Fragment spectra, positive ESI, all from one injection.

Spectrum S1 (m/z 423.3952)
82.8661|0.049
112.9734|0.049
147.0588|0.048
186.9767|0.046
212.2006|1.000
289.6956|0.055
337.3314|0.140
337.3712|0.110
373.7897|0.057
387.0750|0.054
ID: Possibly a dimer of the ion at 212.2006. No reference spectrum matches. Formula candidates: C26H51N2O2+, score 0.18. Observed at 268 s.

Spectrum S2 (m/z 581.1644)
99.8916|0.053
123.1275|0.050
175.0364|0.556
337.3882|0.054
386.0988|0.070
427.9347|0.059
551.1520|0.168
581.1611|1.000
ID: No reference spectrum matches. Formula candidates: C28H30NaO12+, score 0.11. Observed at 284 s.

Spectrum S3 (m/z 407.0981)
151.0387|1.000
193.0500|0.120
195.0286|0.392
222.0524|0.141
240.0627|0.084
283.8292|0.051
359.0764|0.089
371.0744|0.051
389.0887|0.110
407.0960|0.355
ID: Tentative composition C19H19O10+. Observed at 291 s.
Peaks: 407.0960 = C19H19O10+ precursor; 389.0887 = C19H17O9+; 359.0764 = C18H15O8+; 222.0524 = C11H10O5+•; 195.0286 = C9H7O5+; 193.0500 = C10H9O4+; 151.0387 = C8H7O3+

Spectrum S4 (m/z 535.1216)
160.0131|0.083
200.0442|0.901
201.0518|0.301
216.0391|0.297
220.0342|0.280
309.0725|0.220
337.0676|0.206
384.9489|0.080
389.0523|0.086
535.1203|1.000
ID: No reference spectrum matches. Formula candidates: C26H24NaO11+, score 0.50. Observed at 382 s.

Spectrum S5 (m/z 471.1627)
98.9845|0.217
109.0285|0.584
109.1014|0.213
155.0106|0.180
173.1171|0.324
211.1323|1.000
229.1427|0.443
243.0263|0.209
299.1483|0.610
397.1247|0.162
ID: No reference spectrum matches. Formula candidates: C20H32KO10+, score 0.11. Low-mass fragments fit 109.1014 C8H13+, 109.0285 C6H5O2+. Observed at 402 s.

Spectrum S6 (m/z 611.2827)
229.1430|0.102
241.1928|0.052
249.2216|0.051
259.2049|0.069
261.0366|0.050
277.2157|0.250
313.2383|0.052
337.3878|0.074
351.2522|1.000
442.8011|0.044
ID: A weak lead: LPI 18:3;O, C27H47O13P, [M+H]+. Observed at 404 s.
Peaks: 351.2522 = C21H35O4+; 313.2383 = C18H33O4+; 277.2157 = C18H29O2+; 261.0366 = C6H14O9P+; 259.2049 = C18H27O+; 249.2216 = C17H29O+; 229.1430 = C12H21O4+

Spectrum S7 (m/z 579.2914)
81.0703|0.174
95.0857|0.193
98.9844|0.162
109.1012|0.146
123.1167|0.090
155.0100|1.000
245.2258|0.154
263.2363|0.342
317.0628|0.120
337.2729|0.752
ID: Tentative composition C27H48O11P+. Likely class: Glycerophospholipids. Observed at 459 s.
Peaks: 337.2729 = C21H37O3+; 317.0628 = C9H18O10P+; 263.2363 = C18H31O+; 245.2258 = C18H29+; 155.0100 = C3H8O5P+; 123.1167 = C9H15+; 109.1012 = C8H13+; 98.9844 = H4O4P+; 95.0857 = C7H11+; 81.0703 = C6H9+

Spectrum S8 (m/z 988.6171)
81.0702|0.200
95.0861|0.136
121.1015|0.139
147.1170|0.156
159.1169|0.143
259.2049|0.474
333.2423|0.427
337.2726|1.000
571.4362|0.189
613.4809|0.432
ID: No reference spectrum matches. No confident formula. Low-mass fragments fit 159.1169 C12H15+, 147.1170 C11H15+, 121.1015 C9H13+, 95.0861 C7H11+, 81.0702 C6H9+. Observed at 478 s.

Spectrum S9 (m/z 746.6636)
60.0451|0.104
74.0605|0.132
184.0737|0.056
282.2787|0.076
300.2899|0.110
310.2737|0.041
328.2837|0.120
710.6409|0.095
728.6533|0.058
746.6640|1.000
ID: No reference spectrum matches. Formula candidates: C45H89NNaO5+, score 0.16. Neutral losses: H2O to 728.6533, 2 H2O to 710.6409. Low-mass fragments fit 74.0605 C3H8NO+, 60.0451 C2H6NO+. Observed at 500 s.

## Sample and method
Species: Trachycarpus fortunei
MS platform: Orbitrap Fusion
Sample: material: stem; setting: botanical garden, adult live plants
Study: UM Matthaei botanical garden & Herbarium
